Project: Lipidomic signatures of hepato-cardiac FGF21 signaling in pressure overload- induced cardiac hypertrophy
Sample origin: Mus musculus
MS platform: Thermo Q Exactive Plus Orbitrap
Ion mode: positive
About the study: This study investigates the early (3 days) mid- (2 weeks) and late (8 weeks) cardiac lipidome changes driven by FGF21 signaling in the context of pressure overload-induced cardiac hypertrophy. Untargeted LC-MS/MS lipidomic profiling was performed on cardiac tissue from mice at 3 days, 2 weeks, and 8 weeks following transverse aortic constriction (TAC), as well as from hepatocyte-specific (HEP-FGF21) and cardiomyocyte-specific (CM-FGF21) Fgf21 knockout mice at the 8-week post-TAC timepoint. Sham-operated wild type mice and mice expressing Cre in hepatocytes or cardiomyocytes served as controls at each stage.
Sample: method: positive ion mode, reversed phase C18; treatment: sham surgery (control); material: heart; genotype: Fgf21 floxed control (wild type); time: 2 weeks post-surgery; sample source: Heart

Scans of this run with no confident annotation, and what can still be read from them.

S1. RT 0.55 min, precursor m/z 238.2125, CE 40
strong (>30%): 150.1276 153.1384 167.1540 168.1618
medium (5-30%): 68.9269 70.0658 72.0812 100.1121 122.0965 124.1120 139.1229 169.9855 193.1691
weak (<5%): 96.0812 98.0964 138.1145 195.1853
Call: Small ions: 100.1121 C6H14N+. The spectrum may be mixed.

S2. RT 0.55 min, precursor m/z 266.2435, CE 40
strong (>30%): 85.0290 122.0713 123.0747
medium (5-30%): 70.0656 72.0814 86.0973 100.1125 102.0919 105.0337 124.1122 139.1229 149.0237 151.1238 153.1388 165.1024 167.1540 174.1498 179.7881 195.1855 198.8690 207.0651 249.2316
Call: Not annotated.

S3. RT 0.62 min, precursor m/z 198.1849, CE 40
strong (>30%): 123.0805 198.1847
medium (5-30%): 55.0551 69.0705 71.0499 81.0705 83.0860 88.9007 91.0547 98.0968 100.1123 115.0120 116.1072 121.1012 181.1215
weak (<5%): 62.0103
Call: Tentative composition C12H24NO+.
Peak formulas, by exact mass: 55.0551 C4H7+; 69.0705 C5H9+; 71.0499 C4H7O+; 81.0705 C6H9+; 83.0860 C6H11+; 91.0547 C7H7+; 98.0968 C6H12N+; 100.1123 C6H14N+; 116.1072 C6H14NO+; 121.1012 C9H13+; 198.1847 C12H24NO+ precursor

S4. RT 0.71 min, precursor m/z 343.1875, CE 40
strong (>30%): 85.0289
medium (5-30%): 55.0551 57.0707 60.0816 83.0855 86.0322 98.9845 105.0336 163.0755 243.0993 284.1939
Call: Ranked ion formulas (unconfirmed): C19H28NaO4+ (score 0.11, explains 73%). Small ions: 85.0289 C4H5O2+, 83.0855 C6H11+, 60.0816 C3H10N+, 57.0707 C4H9+, 55.0551 C4H7+. Often a marker: 85.0289 (the acylcarnitine marker); isomers are possible.

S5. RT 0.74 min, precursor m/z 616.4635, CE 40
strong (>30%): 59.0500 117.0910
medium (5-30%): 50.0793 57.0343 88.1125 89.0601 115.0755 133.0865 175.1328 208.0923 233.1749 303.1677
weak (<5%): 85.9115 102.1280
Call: [M+NH4]+ of C30H62O11, probably PPG (10), CC(O)COC(C)COC(C)COC(C)COC(C)COC(C)COC(C)COC(C)COC(C)COC(C)CO. Class: Organooxygen compounds.
Ranked candidates for C30H62O11 [M+NH4]+: PPG (10), CC(O)COC(C)COC(C)COC(C)COC(C)COC(C)COC(C)COC(C)COC(C)COC(C)CO 79%; CC(O)COC(C)COC(C)COC(C)COC(C)COCC(C)OCC(C)OCC(C)OCC(C)OCC(C)O 6%; none of these 15%
Peak formulas, by exact mass: 57.0343 C3H5O+; 59.0500 C3H7O+; 89.0601 C4H9O2+ (*COC(C)CO); 115.0755 C6H11O2+; 117.0910 C6H13O2+; 133.0865 C6H13O3+; 175.1328 C9H19O3+; 233.1749 C12H25O4+

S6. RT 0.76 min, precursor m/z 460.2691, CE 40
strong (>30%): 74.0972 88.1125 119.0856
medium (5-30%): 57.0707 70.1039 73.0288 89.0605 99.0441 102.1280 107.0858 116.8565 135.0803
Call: Ranked ion formulas (unconfirmed): C26H38NO6+ (score 0.71, explains 90%). Assuming C26H38NO6+: fragments: 135.0803 C9H11O+, 119.0856 C9H11+, 107.0858 C8H11+, 102.1280 C6H16N+, 99.0441 C5H7O2+, 88.1125 C5H14N+, 74.0972 C4H12N+, 73.0288 C3H5O2+, 57.0707 C4H9+. The spectrum may be mixed.

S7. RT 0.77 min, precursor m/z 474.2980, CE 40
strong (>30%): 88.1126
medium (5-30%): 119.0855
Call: Small ions: 119.0855 C9H11+, 88.1126 C5H14N+.

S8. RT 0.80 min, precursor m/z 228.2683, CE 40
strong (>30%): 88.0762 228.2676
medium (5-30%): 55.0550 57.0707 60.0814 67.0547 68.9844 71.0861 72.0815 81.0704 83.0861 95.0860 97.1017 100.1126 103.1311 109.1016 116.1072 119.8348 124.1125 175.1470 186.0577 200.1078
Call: Small ions: 100.1126 C6H14N+, 72.0815 C4H10N+, 71.0861 C5H11+, 60.0814 C3H10N+, 57.0707 C4H9+. The spectrum may be mixed.

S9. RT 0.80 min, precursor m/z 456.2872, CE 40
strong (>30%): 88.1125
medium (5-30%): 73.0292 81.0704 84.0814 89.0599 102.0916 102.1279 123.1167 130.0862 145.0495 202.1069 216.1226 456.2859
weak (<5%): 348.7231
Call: Ranked ion formulas (unconfirmed): C24H43NO5P+ (score 0.32, explains 94%). Small ions: 123.1167 C9H15+, 102.1279 C6H16N+, 89.0599 C4H9O2+, 88.1125 C5H14N+, 84.0814 C5H10N+, 81.0704 C6H9+, 73.0292 C3H5O2+. Often a marker: 84.0814 (lysine or pipecolate immonium); isomers are possible.

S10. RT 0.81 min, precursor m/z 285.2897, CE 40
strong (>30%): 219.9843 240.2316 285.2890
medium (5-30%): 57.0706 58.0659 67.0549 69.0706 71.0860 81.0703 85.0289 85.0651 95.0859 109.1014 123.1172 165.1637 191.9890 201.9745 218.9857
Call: Tentative composition C17H37N2O+. Another ion of the same compound would help confirm this.
Peak formulas, by exact mass: 57.0706 C4H9+; 58.0659 C3H8N+; 67.0549 C5H7+; 69.0706 C5H9+; 71.0860 C5H11+; 81.0703 C6H9+; 85.0651 C5H9O+; 95.0859 C7H11+; 109.1014 C8H13+; 123.1172 C9H15+; 240.2316 C15H30NO+; 285.2890 C17H37N2O+ precursor

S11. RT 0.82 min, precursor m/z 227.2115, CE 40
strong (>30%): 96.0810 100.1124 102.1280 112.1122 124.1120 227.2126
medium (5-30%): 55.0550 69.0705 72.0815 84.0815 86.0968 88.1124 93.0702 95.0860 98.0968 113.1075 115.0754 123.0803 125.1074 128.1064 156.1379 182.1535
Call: Ion C13H27N2O+, likely [M+H]+ of C13H26N2O; structure open.
Peak formulas, by exact mass: 55.0550 C4H7+; 69.0705 C5H9+; 72.0815 C4H10N+; 84.0815 C5H10N+; 86.0968 C5H12N+; 88.1124 C5H14N+; 93.0702 C7H9+; 95.0860 C7H11+; 96.0810 C6H10N+; 98.0968 C6H12N+; 100.1124 C6H14N+; 102.1280 C6H16N+; 112.1122 C7H14N+; 113.1075 C6H13N2+; 123.0803 C8H11O+; 124.1120 C8H14N+; 125.1074 C7H13N2+; 128.1064 C7H14NO+; 156.1379 C9H18NO+; 182.1535 C11H20NO+; 227.2126 C13H27N2O+ precursor

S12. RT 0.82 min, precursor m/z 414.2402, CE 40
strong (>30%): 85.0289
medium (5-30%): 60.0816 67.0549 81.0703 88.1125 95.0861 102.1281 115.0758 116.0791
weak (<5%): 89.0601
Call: Ranked ion formulas (unconfirmed): C21H37NO5P+ (score 0.19, explains 76%). Small ions: 102.1281 C6H16N+, 95.0861 C7H11+, 88.1125 C5H14N+, 85.0289 C4H5O2+, 81.0703 C6H9+, 67.0549 C5H7+, 60.0816 C3H10N+. Often a marker: 85.0289 (the acylcarnitine marker); isomers are possible.

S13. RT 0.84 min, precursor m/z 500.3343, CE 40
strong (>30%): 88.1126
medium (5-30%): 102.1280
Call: Ranked ion formulas (unconfirmed): C23H51NO8P+ (score 0.55, explains 100%); C30H46NO5+ (score 0.16, explains 100%). The first would be C23H50NO8P as [M+H]+. Assuming C23H51NO8P+: main product ions: 102.1280 C6H16N+, 88.1126 C5H14N+.

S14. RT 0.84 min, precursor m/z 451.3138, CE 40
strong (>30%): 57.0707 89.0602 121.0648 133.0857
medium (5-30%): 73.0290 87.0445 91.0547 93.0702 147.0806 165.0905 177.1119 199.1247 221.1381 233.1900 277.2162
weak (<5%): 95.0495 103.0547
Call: Small ions: 93.0702 C7H9+, 91.0547 C7H7+, 89.0602 C4H9O2+, 87.0445 C4H7O2+, 73.0290 C3H5O2+, 57.0707 C4H9+. Often a marker: 89.0602 (polyethylene glycol unit); isomers are possible.

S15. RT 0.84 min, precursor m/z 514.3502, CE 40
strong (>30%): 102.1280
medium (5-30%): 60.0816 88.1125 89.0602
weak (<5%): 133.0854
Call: Ranked ion formulas (unconfirmed): C31H48NO5+ (score 0.29, explains 76%). Small ions: 102.1280 C6H16N+, 89.0602 C4H9O2+, 88.1125 C5H14N+, 60.0816 C3H10N+.

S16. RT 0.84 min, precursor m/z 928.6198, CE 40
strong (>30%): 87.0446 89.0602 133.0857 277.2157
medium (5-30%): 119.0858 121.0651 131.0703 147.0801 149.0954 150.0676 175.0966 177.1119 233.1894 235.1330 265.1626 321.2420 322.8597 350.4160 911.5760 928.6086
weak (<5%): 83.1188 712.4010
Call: Ion C46H90NO17+, likely [M+NH4]+ of C46H86O17; structure open.
Ranked candidates for C46H86O17 [M+NH4]+: CC(C)(C)CC(C)(C)c1ccc(OCCOCCOCCOCCOCCOCCOCCOCCOCCOCCOCCOCCOCCOCCOCCOCCO)cc1 32%; CCCCCCCCc1ccc(OCCOCCOCCOCCOCCOCCOCCOCCOCCOCCOCCOCCOCCOCCOCCOCCO)cc1 14%; none of these 54%
Peak formulas, by exact mass: 87.0446 C4H7O2+; 89.0602 C4H9O2+; 119.0858 C9H11+; 121.0651 C8H9O+; 131.0703 C6H11O3+; 133.0857 C6H13O3+; 147.0801 C10H11O+; 150.0676 C9H10O2+•; 175.0966 C8H15O4+; 177.1119 C8H17O4+; 233.1894 C16H25O+; 235.1330 C14H19O3+; 277.2157 C18H29O2+; 321.2420 C20H33O3+

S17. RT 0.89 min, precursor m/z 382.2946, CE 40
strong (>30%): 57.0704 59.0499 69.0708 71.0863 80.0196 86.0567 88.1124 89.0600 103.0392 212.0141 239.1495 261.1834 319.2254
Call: Tentative composition C22H40NO4+.
Peak formulas, by exact mass: 57.0704 C4H9+; 59.0499 C3H7O+; 69.0708 C5H9+; 71.0863 C5H11+; 88.1124 C5H14N+; 103.0392 C4H7O3+

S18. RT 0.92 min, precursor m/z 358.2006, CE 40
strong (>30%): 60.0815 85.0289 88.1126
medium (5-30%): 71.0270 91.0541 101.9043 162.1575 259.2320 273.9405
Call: Ranked ion formulas (unconfirmed): C21H28NO4+ (score 0.64, explains 54%). Assuming C21H28NO4+: fragments: 91.0541 C7H7+, 85.0289 C4H5O2+.

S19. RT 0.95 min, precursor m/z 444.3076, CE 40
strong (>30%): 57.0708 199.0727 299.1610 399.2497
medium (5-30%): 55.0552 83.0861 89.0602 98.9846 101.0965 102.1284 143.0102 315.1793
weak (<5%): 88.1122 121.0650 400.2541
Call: Ion C20H47NO7P+, likely [M+NH4]+ of C20H43O7P; structure open. Class: Organic phosphoric acids and derivatives.
Peak formulas, by exact mass: 55.0552 C4H7+; 57.0708 C4H9+; 83.0861 C6H11+; 89.0602 C4H9O2+; 98.9846 H4O4P+; 101.0965 C6H13O+; 121.0650 C8H9O+; 143.0102 C2H8O5P+; 199.0727 C6H16O5P+; 299.1610 C12H28O6P+; 399.2497 C18H40O7P+

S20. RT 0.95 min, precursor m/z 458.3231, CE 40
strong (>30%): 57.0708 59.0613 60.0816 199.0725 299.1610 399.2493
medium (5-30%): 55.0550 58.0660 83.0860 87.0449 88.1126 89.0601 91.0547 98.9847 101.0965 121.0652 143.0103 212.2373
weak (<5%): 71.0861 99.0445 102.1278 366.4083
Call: Tentative composition C26H45NNaO4+. Another ion of the same compound would help confirm this.
Peak formulas, by exact mass: 55.0550 C4H7+; 57.0708 C4H9+; 58.0660 C3H8N+; 60.0816 C3H10N+; 71.0861 C5H11+; 83.0860 C6H11+; 87.0449 C4H7O2+; 88.1126 C5H14N+; 91.0547 C7H7+; 99.0445 C5H7O2+; 101.0965 C6H13O+; 102.1278 C6H16N+; 121.0652 C8H9O+; 143.0103 C7H4NaO2+; 199.0725 C11H12NaO2+; 212.2373 C14H30N+; 299.1610 C17H24NaO3+

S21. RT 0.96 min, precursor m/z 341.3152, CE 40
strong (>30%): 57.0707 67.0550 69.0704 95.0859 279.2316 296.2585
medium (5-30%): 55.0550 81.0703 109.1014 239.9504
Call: Tentative composition C20H41N2O2+. Another ion of the same compound would help confirm this.
Peak formulas, by exact mass: 55.0550 C4H7+; 57.0707 C4H9+; 67.0550 C5H7+; 69.0704 C5H9+; 81.0703 C6H9+; 95.0859 C7H11+; 109.1014 C8H13+; 296.2585 C18H34NO2+

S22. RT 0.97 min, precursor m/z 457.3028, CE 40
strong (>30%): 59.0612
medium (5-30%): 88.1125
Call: Small ions: 88.1125 C5H14N+, 59.0612 C2H7N2+.
